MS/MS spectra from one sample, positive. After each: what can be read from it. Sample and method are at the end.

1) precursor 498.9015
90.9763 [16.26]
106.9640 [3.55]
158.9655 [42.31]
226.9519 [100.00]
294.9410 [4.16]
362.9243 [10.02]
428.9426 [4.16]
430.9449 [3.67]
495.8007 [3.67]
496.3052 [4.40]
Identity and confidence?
Likely inorganic or metal-containing ion. Retention 618 s.

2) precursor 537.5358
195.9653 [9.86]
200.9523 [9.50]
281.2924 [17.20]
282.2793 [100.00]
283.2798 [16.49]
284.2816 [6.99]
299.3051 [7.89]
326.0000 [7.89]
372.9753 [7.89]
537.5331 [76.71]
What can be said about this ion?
C34H69N2O2+; most likely C34H68N2O2 as [M+H]+. No structure assigned. Retention 620 s.
Structure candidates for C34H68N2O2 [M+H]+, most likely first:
N-[2-(hexadecanoylamino)ethyl]hexadecanamide, CCCCCCCCCCCCCCCC(=O)NCCNC(=O)CCCCCCCCCCCCCCC 0.20
2-hexyl-N-[2-(2-hexyldecanoylamino)ethyl]decanamide, CCCCCCCCC(CCCCCC)C(=O)NCCNC(=O)C(CCCCCC)CCCCCCCC 0.04
not listed 0.76
Peak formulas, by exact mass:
m/z 282.2793 C18H36NO+
m/z 299.3051 C18H39N2O+
m/z 537.5331 C34H69N2O2+ (precursor)

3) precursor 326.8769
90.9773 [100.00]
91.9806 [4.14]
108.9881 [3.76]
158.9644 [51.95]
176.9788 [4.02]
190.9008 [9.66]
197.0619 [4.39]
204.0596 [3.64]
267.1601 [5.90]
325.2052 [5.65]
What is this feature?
Likely inorganic or metal-containing ion. This scan alone may not settle the call. Retention 607 s.

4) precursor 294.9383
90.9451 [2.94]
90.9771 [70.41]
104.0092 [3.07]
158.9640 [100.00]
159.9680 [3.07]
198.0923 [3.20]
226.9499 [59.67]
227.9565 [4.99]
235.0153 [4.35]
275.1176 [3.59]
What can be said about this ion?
Likely inorganic or metal-containing ion. Retention 603 s.

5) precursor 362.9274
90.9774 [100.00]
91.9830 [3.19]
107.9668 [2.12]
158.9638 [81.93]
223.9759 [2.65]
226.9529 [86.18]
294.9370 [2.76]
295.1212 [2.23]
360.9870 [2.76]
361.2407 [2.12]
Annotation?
Likely inorganic or metal-containing ion. Retention 619 s.

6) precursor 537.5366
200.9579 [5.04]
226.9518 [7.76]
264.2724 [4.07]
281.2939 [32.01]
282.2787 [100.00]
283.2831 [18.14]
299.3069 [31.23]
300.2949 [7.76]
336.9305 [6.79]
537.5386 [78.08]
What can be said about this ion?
C34H69N2O2+; most likely C34H68N2O2 as [M+H]+. No structure assigned. This scan alone may not settle the call. Retention 621 s.
Structure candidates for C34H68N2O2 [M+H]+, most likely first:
N-[2-(hexadecanoylamino)ethyl]hexadecanamide, CCCCCCCCCCCCCCCC(=O)NCCNC(=O)CCCCCCCCCCCCCCC 0.26
2-hexyl-N-[2-(2-hexyldecanoylamino)ethyl]decanamide, CCCCCCCCC(CCCCCC)C(=O)NCCNC(=O)C(CCCCCC)CCCCCCCC 0.06
not listed 0.68
Peak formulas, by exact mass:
m/z 281.2939 C18H37N2+
m/z 282.2787 C18H36NO+
m/z 299.3069 C18H39N2O+
m/z 537.5386 C34H69N2O2+ (precursor)

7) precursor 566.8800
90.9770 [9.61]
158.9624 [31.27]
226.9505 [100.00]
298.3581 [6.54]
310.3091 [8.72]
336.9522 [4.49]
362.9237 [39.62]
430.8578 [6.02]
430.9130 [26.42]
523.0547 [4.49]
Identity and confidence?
Likely inorganic or metal-containing ion. Retention 629 s.

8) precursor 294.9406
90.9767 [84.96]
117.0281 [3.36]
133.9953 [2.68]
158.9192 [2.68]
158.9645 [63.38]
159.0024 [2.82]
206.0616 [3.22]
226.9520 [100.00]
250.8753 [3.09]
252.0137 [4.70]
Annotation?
Likely salt cluster ion: C4O4F6Na3+. Retention 613 s.

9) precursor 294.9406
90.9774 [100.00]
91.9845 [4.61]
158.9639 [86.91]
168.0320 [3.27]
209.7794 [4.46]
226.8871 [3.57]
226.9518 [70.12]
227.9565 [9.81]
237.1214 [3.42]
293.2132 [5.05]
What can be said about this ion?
Likely salt cluster ion: C4O4F6Na3+. Retention 614 s.

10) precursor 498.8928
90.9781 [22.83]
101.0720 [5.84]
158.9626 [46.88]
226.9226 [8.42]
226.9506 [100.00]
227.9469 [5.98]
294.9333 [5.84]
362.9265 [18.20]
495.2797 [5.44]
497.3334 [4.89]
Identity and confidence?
Likely inorganic or metal-containing ion. Retention 621 s.

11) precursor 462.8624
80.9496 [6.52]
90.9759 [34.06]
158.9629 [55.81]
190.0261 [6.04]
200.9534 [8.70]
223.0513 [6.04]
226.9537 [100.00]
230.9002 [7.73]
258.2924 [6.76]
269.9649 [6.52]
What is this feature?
Likely inorganic or metal-containing ion. Retention 605 s.

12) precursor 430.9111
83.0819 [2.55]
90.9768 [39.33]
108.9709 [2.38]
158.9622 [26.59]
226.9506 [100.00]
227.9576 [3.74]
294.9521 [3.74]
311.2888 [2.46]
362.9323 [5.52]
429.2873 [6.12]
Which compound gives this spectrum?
Likely inorganic or metal-containing ion. Retention 610 s.

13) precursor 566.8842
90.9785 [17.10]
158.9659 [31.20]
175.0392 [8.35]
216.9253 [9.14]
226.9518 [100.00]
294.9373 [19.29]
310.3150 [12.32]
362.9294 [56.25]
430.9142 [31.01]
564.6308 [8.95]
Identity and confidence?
Likely inorganic or metal-containing ion. Retention 627 s.

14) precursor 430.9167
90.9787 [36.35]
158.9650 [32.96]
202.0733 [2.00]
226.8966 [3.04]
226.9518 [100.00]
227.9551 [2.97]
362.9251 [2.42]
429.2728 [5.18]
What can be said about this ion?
Likely inorganic or metal-containing ion. Retention 612 s.

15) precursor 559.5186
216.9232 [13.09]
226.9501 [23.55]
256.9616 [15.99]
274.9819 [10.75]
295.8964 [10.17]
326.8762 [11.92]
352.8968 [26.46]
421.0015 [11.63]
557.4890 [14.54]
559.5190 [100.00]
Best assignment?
Tentative composition C34H68N2NaO2+. This ion alone may not settle the call. Retention 614 s.

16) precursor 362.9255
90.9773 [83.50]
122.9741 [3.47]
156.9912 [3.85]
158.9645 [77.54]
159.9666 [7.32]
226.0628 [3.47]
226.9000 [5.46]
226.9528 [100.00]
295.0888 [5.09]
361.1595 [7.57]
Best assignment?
Likely inorganic or metal-containing ion. Retention 628 s.

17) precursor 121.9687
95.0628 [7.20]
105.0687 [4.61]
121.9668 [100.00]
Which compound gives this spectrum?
Likely inorganic or metal-containing ion. This scan alone may not settle the call. Retention 602 s.

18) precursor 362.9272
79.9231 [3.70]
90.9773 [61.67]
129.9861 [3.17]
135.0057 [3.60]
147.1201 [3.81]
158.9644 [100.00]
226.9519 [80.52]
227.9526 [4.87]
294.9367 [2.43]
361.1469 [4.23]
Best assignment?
Likely inorganic or metal-containing ion. Retention 627 s.

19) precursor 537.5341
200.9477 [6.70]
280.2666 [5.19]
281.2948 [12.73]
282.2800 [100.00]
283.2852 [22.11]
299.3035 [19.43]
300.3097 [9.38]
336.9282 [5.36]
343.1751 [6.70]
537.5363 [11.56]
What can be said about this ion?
C34H69N2O2+; most likely C34H68N2O2 as [M+H]+. No structure assigned. This scan alone may not settle the call. Retention 620 s.
Structure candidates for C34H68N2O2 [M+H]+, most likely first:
N-[2-(hexadecanoylamino)ethyl]hexadecanamide, CCCCCCCCCCCCCCCC(=O)NCCNC(=O)CCCCCCCCCCCCCCC 0.18
2-hexyl-N-[2-(2-hexyldecanoylamino)ethyl]decanamide, CCCCCCCCC(CCCCCC)C(=O)NCCNC(=O)C(CCCCCC)CCCCCCCC 0.04
not listed 0.78
Peak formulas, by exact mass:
m/z 281.2948 C18H37N2+
m/z 282.2800 C18H36NO+
m/z 299.3035 C18H39N2O+
m/z 537.5363 C34H69N2O2+ (precursor)

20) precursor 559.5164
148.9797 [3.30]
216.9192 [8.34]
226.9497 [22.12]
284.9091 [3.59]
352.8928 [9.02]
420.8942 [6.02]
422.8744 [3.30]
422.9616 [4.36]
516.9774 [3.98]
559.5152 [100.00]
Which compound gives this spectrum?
Tentative composition C34H68N2NaO2+. This ion alone may not settle the call. Retention 618 s.

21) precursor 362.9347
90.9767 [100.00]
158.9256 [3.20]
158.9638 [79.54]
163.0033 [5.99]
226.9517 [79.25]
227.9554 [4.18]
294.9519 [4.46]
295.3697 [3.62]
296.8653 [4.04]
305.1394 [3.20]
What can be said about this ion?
Likely salt cluster ion: C2H9O10SNa6+. Retention 620 s.

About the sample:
Mass spectrometer: impact
Run type: blank
Method: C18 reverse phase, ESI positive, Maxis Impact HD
Data set: Malawi Legume Study
